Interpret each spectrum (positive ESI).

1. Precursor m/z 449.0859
{"mz_values": [57.9774, 92.0572, 121.1014, 133.9423, 178.1860, 182.1847, 222.1907, 241.8461, 385.0722, 391.8573, 403.0812, 404.0829], "intensity_values": [6, 6, 6, 7, 6, 6, 6, 7, 10, 6, 100, 12], "ann": ["", "", "", "", "", "", "", "", "", "", "C23H15O7+", ""]}
Which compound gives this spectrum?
Best ion formula, uncertain: C24H17O9+. This scan alone may not settle the call. Eluted at 226 s.

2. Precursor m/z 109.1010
{"mz_values": [55.0547, 67.0545, 67.9352, 72.9373, 77.9987, 79.0543, 81.0699, 86.0063, 87.0040, 96.0091, 100.0243, 105.0031, 109.1011], "intensity_values": [3, 59, 9, 4, 8, 20, 31, 7, 100, 9, 4, 4, 45], "ann": ["", "C5H7+", "", "", "", "C6H7+", "C6H9+", "", "", "", "", "", "C8H13+ precursor"]}
Identity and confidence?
Composition C8H13+; not identified further. May be an in-source fragment. Eluted at 239 s.

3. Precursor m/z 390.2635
{"mz_values": [55.0547, 68.0898, 101.0597, 103.9582, 241.0241, 272.2003, 290.2116, 291.2135, 366.3139, 390.2643], "intensity_values": [6, 3, 4, 3, 3, 15, 8, 3, 3, 100], "ann": ["C4H7+", "", "C5H9O2+", "", "", "C18H26NO+", "C18H28NO2+", "", "", "C23H36NO4+ precursor"]}
What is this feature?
Composition C23H36NO4+; not identified further. This scan alone may not settle the call. Eluted at 253 s.

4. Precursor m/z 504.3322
{"mz_values": [75.9046, 101.0598, 368.2530, 386.2677, 434.0544, 504.3321], "intensity_values": [4, 5, 5, 13, 4, 100], "ann": ["", "C5H9O2+", "", "C24H36NO3+", "", "C29H46NO6+ precursor"]}
What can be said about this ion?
Best ion formula, uncertain: C29H46NO6+. This scan alone may not settle the call. Eluted at 272 s.

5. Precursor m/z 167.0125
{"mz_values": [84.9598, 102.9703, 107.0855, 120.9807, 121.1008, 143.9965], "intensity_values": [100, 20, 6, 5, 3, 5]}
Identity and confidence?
Likely calcium adduct ion: CaC5H7N2O2+. Eluted at 256 s.

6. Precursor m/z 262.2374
{"mz_values": [56.0499, 58.0658, 74.0603, 88.0757, 99.1193, 119.0861, 122.0807, 156.1577, 199.0641, 214.2164, 217.0740, 262.2374], "intensity_values": [5, 4, 10, 8, 4, 4, 5, 4, 5, 34, 8, 100], "ann": ["C3H6N+", "C3H8N+", "C3H8NO+", "C4H10NO+", "", "C9H11+", "C4H12NO3+", "", "", "C13H28NO+", "", "C14H32NO3+ precursor"]}
Which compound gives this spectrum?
[M+H]+ of C14H31NO3; a weak lead is N,N-bis(2-hydroxyethyl)decan-1-amine oxide, CCCCCCCCCC[N+]([O-])(CCO)CCO or something close to it. Eluted at 263 s.
Ranked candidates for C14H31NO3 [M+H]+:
- 61% N,N-bis(2-hydroxyethyl)decan-1-amine oxide, CCCCCCCCCC[N+]([O-])(CCO)CCO
- 39% something else

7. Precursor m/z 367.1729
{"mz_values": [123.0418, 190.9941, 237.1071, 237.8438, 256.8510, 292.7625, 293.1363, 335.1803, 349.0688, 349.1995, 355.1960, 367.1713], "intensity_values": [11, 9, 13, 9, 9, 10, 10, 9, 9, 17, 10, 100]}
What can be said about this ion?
Best ion formula, uncertain: C17H28NaO7+. This scan alone may not settle the call. Eluted at 243 s.

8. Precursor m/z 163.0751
{"mz_values": [72.9374, 80.9452, 81.0702, 91.0540, 93.0695, 100.0243, 103.0539, 105.0334, 107.0491, 107.0853, 113.9637, 116.9662, 121.1012, 131.0491, 131.9741, 135.0803, 135.1163, 139.9823, 140.0296, 145.0640, 145.1012, 163.0752], "intensity_values": [7, 5, 6, 5, 5, 18, 6, 100, 7, 19, 26, 7, 7, 45, 12, 8, 5, 20, 14, 5, 7, 66], "ann": ["", "", "C6H9+", "C7H7+", "C7H9+", "", "C8H7+", "C7H5O+", "C7H7O+", "C8H11+", "", "", "", "C9H7O+", "", "C9H11O+", "", "", "", "C10H9O+", "", "C10H11O2+ precursor"]}
What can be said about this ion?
C10H11O2+; most likely C10H10O2 as [M+H]+. No structure assigned. This scan alone may not settle the call. Eluted at 259 s.
Ranked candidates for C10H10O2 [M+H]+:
- 8% Allyl benzoate, C=CCOC(=O)c1ccccc1
- 4% Benzoylacetone, CC(=O)CC(=O)c1ccccc1
- 88% something else

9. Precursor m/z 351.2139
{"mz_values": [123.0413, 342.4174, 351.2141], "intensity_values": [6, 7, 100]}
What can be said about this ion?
Best ion formula, uncertain: C18H32NaO5+. This scan alone may not settle the call. Eluted at 259 s.

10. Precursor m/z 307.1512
{"mz_values": [67.0547, 69.0702, 79.0544, 81.0700, 93.0702, 95.0489, 95.0854, 97.1013, 99.0804, 107.0853, 109.1010, 111.0807, 123.1167, 127.1151, 135.1167, 137.1324, 193.0824, 204.1669, 289.1810, 307.1523], "intensity_values": [5, 6, 4, 21, 6, 4, 22, 5, 5, 7, 13, 7, 8, 4, 6, 8, 8, 5, 7, 100], "ann": ["C5H7+", "C5H9+", "C6H7+", "C6H9+", "C7H9+", "C6H7O+", "C7H11+", "C7H13+", "C6H11O+", "C8H11+", "C8H13+", "C7H11O+", "C9H15+", "", "C10H15+", "C10H17+", "C9H14NaO3+", "", "", "C15H24NaO5+ precursor"]}
Identity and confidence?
C15H24NaO5+; most likely C15H24O5 as [M+Na]+. No structure assigned. Eluted at 257 s.
Ranked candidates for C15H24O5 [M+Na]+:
- 8% Dihydroartemisinin, CC1CCC2C(C)C(O)OC3OC4(C)CCC1C32OO4
- 3% CC1CCC2C(C)C(O)OC3OCC4(C)CC1C32OO4
- 89% something else

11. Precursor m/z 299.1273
{"mz_values": [60.0211, 105.0698, 107.0490, 107.0851, 133.0647, 134.0676, 145.0646, 149.0597, 159.0809, 235.1118, 239.0701, 240.0741, 245.0950, 253.0861, 263.1064, 281.0806, 281.1163], "intensity_values": [3, 5, 65, 4, 81, 4, 6, 6, 5, 5, 100, 6, 9, 18, 17, 24, 11], "ann": ["", "C8H9+", "C7H7O+ (piece *Cc1cccc(O)c1)", "", "C9H9O+", "", "C10H9O+", "C9H9O2+", "C11H11O+", "C17H15O+", "C15H11O3+", "", "C18H13O+", "C16H13O3+", "C18H15O2+", "", "C18H17O3+"]}
Which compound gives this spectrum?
Likely Enterolactone, O=C1OCC(Cc2cccc(O)c2)C1Cc1cccc(O)c1 (C18H18O4, [M+H]+). Likely class: Furanoid lignans. Eluted at 253 s.
Ranked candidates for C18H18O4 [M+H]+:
- 84% Enterolactone, O=C1OCC(Cc2cccc(O)c2)C1Cc1cccc(O)c1
- 16% something else

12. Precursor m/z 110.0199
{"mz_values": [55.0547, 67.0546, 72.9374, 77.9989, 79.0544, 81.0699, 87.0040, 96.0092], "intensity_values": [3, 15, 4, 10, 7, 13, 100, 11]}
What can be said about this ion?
Formula: undetermined. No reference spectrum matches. Eluted at 256 s.

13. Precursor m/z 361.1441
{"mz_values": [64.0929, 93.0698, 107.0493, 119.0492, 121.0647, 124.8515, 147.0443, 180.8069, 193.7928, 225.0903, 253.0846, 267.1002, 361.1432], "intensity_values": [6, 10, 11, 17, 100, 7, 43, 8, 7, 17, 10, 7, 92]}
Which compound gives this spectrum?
Fragments with one fitting formula: 121.0647 C8H9O+, 107.0493 C7H7O+, 93.0698 C7H9+. Candidate ion formulas, none certain: C23H21O4+ (score 0.13, explains 65%). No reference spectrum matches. Eluted at 264 s.

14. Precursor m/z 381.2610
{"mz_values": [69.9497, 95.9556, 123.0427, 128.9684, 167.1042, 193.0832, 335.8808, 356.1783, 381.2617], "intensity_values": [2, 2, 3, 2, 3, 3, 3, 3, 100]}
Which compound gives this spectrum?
Best ion formula, uncertain: C20H38NaO5+. This scan alone may not settle the call. Eluted at 260 s.

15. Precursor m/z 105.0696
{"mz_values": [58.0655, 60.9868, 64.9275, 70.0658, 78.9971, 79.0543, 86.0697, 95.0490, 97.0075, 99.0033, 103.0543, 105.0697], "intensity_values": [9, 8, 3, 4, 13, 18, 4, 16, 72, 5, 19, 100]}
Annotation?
Composition C8H9+; not identified further. Eluted at 237 s.

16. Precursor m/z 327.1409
{"mz_values": [55.0548, 59.0406, 81.0698, 95.0854, 123.0418, 123.0801, 149.0964, 209.0783, 222.9276, 223.0939, 227.0895, 241.1044, 276.0519, 291.1944, 327.1413], "intensity_values": [3, 3, 5, 10, 8, 6, 5, 16, 4, 11, 30, 16, 4, 13, 100], "ann": ["C4H7+", "", "C6H9+", "C7H11+", "C5H8NaO2+", "C8H11O+", "C10H13O+", "C9H14NaO4+", "", "C10H16NaO4+", "C9H16NaO5+", "C10H18NaO5+", "", "", "C14H24NaO7+ precursor"]}
Which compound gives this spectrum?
C14H24NaO7+; most likely C14H24O7 as [M+Na]+. No structure assigned. This scan alone may not settle the call. Eluted at 231 s.

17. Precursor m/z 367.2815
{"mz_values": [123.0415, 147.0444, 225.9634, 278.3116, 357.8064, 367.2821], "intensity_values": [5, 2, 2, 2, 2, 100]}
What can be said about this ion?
Best ion formula, uncertain: C20H40NaO4+. Eluted at 273 s.

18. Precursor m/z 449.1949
{"mz_values": [105.0696, 107.0491, 121.0642, 133.0646, 134.0678, 145.0646, 171.0801, 239.1060, 265.1223, 275.1045, 281.1179, 301.1223, 319.1320, 337.1427, 413.1728, 419.3969], "intensity_values": [4, 12, 4, 100, 7, 20, 24, 9, 4, 8, 3, 5, 7, 5, 7, 3], "ann": ["", "C7H7O+", "", "C9H9O+", "", "C10H9O+", "C12H11O+", "C16H15O2+", "C18H17O2+", "", "", "C21H17O2+", "C21H19O3+", "C21H21O4+", "", ""]}
Annotation?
C27H29O6+; most likely C27H28O6 as [M+H]+. No structure assigned. Eluted at 248 s.

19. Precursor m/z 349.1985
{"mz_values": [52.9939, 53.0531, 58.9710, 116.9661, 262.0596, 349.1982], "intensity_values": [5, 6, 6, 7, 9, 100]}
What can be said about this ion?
Best ion formula, uncertain: C18H30NaO5+. This ion alone may not settle the call. Eluted at 229 s.

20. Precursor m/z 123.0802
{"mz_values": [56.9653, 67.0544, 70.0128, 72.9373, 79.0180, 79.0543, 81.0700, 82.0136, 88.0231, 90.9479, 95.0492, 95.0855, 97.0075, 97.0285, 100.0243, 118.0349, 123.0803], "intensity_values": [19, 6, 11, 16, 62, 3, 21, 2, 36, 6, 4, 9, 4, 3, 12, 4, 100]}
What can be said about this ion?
C8H11O+; most likely C8H10O as [M+H]+. No structure assigned. Eluted at 252 s.

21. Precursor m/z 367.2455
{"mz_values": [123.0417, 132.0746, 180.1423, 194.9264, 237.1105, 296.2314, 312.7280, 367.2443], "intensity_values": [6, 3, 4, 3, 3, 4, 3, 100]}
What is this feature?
Composition C19H36NaO5+; not identified further. This scan alone may not settle the call. Eluted at 271 s.

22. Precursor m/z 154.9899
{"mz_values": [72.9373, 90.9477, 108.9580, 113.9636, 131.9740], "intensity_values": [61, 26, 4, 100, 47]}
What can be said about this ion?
Reads as inorganic or metal-containing ion. Eluted at 240 s.

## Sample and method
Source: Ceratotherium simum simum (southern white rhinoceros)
MS platform: Q Exactive
Material: feces
Health: healthy
Method: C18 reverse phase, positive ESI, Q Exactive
Sex: male
Extract: methanol-water (1:1)
Study: SD Zoo - Rhino fecal samples 2019
Tags: Rhino, fecal
Accession: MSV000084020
